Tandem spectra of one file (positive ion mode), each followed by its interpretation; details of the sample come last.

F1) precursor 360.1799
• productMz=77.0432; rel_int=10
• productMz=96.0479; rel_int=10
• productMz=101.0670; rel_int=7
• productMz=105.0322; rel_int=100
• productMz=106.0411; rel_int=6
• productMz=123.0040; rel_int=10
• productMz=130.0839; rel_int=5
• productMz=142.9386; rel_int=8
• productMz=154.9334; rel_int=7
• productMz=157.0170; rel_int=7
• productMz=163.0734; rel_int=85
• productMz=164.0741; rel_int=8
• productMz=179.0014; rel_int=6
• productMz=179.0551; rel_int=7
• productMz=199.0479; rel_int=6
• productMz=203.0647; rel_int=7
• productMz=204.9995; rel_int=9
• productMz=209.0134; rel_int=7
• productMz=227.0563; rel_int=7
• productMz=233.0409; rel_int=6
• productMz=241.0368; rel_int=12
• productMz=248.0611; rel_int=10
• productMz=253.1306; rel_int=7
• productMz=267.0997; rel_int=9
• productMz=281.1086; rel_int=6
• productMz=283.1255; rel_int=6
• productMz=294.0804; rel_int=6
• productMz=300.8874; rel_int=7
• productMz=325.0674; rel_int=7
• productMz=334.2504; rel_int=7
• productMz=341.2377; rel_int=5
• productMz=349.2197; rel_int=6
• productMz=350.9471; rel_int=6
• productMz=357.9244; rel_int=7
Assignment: Composition C20H26NO5+; not identified further. Some main peaks are unassigned, so the spectrum may be mixed. It comes off at 3.2 min.

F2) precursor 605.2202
• productMz=137.0990; rel_int=8
• productMz=163.0713; rel_int=10
• productMz=177.1008; rel_int=9
• productMz=183.1013; rel_int=9; assignment=C10H15O3+
• productMz=239.1264; rel_int=9; assignment=C13H19O4+
• productMz=245.0457; rel_int=9
• productMz=249.0579; rel_int=9; assignment=C7H14NaO8+
• productMz=250.1206; rel_int=9
• productMz=261.1136; rel_int=9
• productMz=267.1632; rel_int=19
• productMz=269.0682; rel_int=10
• productMz=291.1155; rel_int=28; assignment=C23H15+
• productMz=295.0486; rel_int=11; assignment=C6H15O13+
• productMz=305.0892; rel_int=14
• productMz=329.0150; rel_int=9
• productMz=337.1057; rel_int=15
• productMz=347.1122; rel_int=8; assignment=C18H19O7+
• productMz=365.1355; rel_int=100; assignment=C20H22NaO5+
• productMz=365.3593; rel_int=12
• productMz=366.1411; rel_int=10
• productMz=370.8279; rel_int=8
• productMz=373.4209; rel_int=11
• productMz=380.1454; rel_int=10
• productMz=381.1246; rel_int=8
• productMz=390.0363; rel_int=9
• productMz=411.1131; rel_int=11; assignment=C15H23O13+
• productMz=418.8105; rel_int=10
• productMz=424.9707; rel_int=8
• productMz=429.1715; rel_int=12; assignment=C18H30NaO10+
• productMz=431.1183; rel_int=8; assignment=C18H23O12+
• productMz=448.9301; rel_int=11
• productMz=548.7551; rel_int=9
• productMz=559.2864; rel_int=9
• productMz=563.5555; rel_int=11
• productMz=603.2025; rel_int=10
• productMz=605.2246; rel_int=30; assignment=precursor
Assignment: Best ion formula, uncertain: C28H38NaO13+. This scan alone may not settle the call. It comes off at 3.5 min.
Candidates for C28H38O13 [M+Na]+, with the chance of each: Lyoniresinol 9'-glucoside, COc1cc(C2c3c(cc(OC)c(O)c3OC)CC(CO)C2COC2OC(CO)C(O)C(O)C2O)cc(OC)c1O, p=0.23; Lyoniresinol 9-glucoside, COc1cc(C2c3c(cc(OC)c(O)c3OC)CC(COC3OC(CO)C(O)C(O)C3O)C2CO)cc(OC)c1O, p=0.04; other, p=0.73

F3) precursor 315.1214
• productMz=77.0373; rel_int=7
• productMz=84.9589; rel_int=4
• productMz=105.0332; rel_int=63; assignment=C7H5O+
• productMz=106.0376; rel_int=17
• productMz=109.0669; rel_int=3
• productMz=110.0962; rel_int=4
• productMz=115.0521; rel_int=3
• productMz=117.0696; rel_int=4
• productMz=120.0293; rel_int=3
• productMz=129.0539; rel_int=3
• productMz=133.0032; rel_int=5
• productMz=148.9877; rel_int=2
• productMz=149.0593; rel_int=100; assignment=C9H9O2+
• productMz=149.0864; rel_int=3
• productMz=150.0605; rel_int=6
• productMz=171.0766; rel_int=3
• productMz=173.0576; rel_int=3
• productMz=177.0199; rel_int=4
• productMz=180.1347; rel_int=2
• productMz=191.0717; rel_int=2
• productMz=201.0991; rel_int=4
• productMz=215.0198; rel_int=4
• productMz=218.8967; rel_int=2
• productMz=219.1023; rel_int=2
• productMz=221.0984; rel_int=2
• productMz=230.1276; rel_int=2
• productMz=231.0081; rel_int=2
• productMz=231.0495; rel_int=3
• productMz=233.0239; rel_int=2
• productMz=233.0980; rel_int=3
• productMz=237.1120; rel_int=4
• productMz=249.1136; rel_int=2
• productMz=261.1210; rel_int=3
• productMz=273.0099; rel_int=3
Assignment: [M+H]+ of C18H18O5; a weak lead is Diethylene glycol dibenzoate, O=C(OCCOCCOC(=O)c1ccccc1)c1ccccc1 or something close to it. This scan alone may not settle the call. It comes off at 3.3 min.
Candidates for C18H18O5 [M+H]+, with the chance of each: Diethylene glycol dibenzoate, O=C(OCCOCCOC(=O)c1ccccc1)c1ccccc1, p=0.39; 2-[2-(2-benzoyloxyethoxy)ethyl]benzoic acid, O=C(OCCOCCc1ccccc1C(=O)O)c1ccccc1, p=0.05; other, p=0.56

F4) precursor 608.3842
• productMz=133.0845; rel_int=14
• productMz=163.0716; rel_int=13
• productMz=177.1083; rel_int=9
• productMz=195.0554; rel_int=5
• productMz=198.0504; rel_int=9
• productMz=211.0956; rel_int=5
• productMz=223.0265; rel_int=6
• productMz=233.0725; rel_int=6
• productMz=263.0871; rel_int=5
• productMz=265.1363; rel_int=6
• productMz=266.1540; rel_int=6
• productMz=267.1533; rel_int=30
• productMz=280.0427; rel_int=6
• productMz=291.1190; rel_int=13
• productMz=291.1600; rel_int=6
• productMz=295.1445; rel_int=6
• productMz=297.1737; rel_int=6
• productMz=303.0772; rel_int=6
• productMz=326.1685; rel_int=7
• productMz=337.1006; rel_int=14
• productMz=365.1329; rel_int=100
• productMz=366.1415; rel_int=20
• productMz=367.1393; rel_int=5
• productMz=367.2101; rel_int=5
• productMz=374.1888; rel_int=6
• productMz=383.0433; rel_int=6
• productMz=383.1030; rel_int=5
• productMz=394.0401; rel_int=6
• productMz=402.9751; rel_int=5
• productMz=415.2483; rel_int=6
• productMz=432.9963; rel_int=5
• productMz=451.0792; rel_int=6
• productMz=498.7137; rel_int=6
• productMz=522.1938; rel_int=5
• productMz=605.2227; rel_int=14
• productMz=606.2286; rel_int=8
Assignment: Best ion formula, uncertain: C26H58NO14+. This scan alone may not settle the call. Some main peaks are unassigned, so the spectrum may be mixed. It comes off at 3.5 min.

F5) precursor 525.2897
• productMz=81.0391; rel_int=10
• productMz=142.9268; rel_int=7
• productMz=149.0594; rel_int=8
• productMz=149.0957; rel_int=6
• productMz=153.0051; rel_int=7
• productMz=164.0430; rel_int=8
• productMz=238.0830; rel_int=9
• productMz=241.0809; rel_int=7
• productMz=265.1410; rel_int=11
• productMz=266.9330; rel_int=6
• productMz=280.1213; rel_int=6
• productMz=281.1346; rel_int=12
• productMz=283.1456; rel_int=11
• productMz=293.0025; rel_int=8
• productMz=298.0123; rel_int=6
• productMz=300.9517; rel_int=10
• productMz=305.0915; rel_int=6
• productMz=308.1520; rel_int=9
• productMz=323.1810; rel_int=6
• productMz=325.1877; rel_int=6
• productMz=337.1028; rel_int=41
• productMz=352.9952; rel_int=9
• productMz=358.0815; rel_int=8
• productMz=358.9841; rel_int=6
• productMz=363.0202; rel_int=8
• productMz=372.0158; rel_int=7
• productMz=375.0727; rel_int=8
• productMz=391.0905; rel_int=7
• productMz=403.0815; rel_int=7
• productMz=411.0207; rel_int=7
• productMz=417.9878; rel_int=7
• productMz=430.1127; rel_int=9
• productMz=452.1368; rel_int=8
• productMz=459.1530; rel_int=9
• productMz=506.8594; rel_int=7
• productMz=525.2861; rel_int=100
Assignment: Fragments with one fitting formula: 149.0957 C10H13O+. No formula scored well. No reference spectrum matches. It comes off at 3.2 min.

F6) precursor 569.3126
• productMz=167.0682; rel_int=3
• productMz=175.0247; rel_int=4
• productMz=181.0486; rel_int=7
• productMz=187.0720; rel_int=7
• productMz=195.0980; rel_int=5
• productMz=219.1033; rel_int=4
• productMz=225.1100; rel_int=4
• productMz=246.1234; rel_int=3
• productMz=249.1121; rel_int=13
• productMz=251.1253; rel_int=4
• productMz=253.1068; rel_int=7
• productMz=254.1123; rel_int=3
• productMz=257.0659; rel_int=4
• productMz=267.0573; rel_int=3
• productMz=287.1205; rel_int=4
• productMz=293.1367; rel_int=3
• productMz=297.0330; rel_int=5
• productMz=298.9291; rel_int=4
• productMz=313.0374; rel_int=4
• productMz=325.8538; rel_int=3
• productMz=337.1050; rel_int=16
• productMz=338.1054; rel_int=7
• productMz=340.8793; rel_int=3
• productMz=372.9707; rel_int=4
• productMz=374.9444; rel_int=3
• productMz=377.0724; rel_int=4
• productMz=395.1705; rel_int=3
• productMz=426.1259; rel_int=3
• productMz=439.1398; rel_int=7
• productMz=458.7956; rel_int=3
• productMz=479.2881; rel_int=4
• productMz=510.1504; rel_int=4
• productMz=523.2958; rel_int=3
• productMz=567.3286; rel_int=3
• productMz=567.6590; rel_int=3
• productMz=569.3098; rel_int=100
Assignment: Best ion formula, uncertain: C24H50NaO13+. Another ion of the same compound would help confirm this. It comes off at 3.4 min.

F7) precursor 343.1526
• productMz=105.0331; rel_int=100; assignment=C7H5O+
• productMz=110.0340; rel_int=5
• productMz=112.9819; rel_int=8
• productMz=118.1190; rel_int=6
• productMz=123.0827; rel_int=11
• productMz=135.0286; rel_int=7; assignment=C4H7O5+
• productMz=155.0705; rel_int=10; assignment=C8H11O3+
• productMz=158.9751; rel_int=7
• productMz=160.9912; rel_int=7
• productMz=163.0768; rel_int=34
• productMz=165.0749; rel_int=7; assignment=C6H13O5+
• productMz=172.0256; rel_int=7
• productMz=177.0426; rel_int=7
• productMz=187.0312; rel_int=11
• productMz=192.9978; rel_int=8
• productMz=193.0985; rel_int=10
• productMz=201.0423; rel_int=6
• productMz=203.0679; rel_int=7
• productMz=214.9394; rel_int=11
• productMz=216.1541; rel_int=6
• productMz=217.0728; rel_int=7
• productMz=223.0793; rel_int=6
• productMz=235.0366; rel_int=6
• productMz=237.0267; rel_int=7
• productMz=241.0732; rel_int=6
• productMz=242.0428; rel_int=8
• productMz=247.0846; rel_int=8
• productMz=254.2048; rel_int=9
• productMz=276.8788; rel_int=7
• productMz=301.0278; rel_int=6
• productMz=340.1323; rel_int=10
Assignment: [M+H]+ of C20H22O5; probably Di(propylene glycol) dibenzoate, CC(COCC(C)OC(=O)c1ccccc1)OC(=O)c1ccccc1 or a near isomer. Class: Benzene and substituted derivatives. It comes off at 3.3 min.
Candidates for C20H22O5 [M+H]+, with the chance of each: Di(propylene glycol) dibenzoate, CC(COCC(C)OC(=O)c1ccccc1)OC(=O)c1ccccc1, p=0.43; 3-(2-benzoyloxypropoxy)propyl benzoate, CC(COCCCOC(=O)c1ccccc1)OC(=O)c1ccccc1, p=0.12; 2-(2-benzoyloxypropoxy)propyl benzoate, CC(COC(=O)c1ccccc1)OCC(C)OC(=O)c1ccccc1, p=0.09; other, p=0.36

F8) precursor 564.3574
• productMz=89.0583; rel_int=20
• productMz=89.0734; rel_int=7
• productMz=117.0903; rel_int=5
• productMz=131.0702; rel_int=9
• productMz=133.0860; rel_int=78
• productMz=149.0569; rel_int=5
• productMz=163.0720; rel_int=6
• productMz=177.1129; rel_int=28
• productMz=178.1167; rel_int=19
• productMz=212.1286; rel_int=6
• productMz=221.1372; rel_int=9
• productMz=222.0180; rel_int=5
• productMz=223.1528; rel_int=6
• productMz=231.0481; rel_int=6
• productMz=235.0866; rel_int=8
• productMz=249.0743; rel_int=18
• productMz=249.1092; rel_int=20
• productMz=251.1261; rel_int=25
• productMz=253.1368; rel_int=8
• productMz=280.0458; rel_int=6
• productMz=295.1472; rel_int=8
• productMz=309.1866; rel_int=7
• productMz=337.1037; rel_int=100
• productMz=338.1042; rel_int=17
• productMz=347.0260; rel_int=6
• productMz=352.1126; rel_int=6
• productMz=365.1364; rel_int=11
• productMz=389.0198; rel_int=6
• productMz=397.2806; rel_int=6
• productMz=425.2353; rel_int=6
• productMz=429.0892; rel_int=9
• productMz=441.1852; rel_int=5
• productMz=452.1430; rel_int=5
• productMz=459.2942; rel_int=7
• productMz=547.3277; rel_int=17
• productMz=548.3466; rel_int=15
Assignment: Best ion formula, uncertain: C24H54NO13+. It comes off at 3.5 min.

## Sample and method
Sample origin: Homo sapiens
Acquired on: maXis
Study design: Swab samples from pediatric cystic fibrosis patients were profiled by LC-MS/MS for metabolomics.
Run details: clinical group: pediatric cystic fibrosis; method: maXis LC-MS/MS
Project: Pediatric CF samples
